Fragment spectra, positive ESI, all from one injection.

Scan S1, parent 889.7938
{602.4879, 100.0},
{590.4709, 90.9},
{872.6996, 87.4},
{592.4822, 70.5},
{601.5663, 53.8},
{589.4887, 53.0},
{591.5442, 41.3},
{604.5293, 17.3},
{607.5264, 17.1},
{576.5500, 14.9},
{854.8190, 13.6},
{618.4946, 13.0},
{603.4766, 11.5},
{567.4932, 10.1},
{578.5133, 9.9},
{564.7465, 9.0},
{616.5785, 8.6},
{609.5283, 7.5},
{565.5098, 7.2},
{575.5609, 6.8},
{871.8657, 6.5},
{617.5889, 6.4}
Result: Best ion formula, uncertain: C55H105N2O6+. Another ion of the same compound would help confirm this. RT = 27.7 min

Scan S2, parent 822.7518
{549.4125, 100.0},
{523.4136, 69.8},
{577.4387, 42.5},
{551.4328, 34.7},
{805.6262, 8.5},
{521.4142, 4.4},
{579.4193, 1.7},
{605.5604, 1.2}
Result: Composition C51H100NO6+; not identified further. This scan alone may not settle the call. Some main peaks are unassigned, so the spectrum may be mixed. RT = 27.7 min

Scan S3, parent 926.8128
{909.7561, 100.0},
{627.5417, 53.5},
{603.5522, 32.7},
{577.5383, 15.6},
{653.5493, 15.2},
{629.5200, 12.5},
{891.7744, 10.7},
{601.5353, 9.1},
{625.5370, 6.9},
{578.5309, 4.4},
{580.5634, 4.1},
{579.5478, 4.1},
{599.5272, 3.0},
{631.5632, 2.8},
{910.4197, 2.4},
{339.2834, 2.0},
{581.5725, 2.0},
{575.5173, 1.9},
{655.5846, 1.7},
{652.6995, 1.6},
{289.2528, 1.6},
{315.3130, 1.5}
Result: Best ion formula, uncertain: C59H108NO6+. RT = 27.8 min

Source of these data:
Species: Homo sapiens
Acquired on: LTQ Velos ETD
Study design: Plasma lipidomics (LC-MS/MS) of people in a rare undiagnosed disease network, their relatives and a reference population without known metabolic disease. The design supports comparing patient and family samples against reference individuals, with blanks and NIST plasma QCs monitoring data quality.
Material: blood plasma
Clinical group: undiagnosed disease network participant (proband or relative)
Method: LC-MS/MS lipidomics positive mode
Dataset: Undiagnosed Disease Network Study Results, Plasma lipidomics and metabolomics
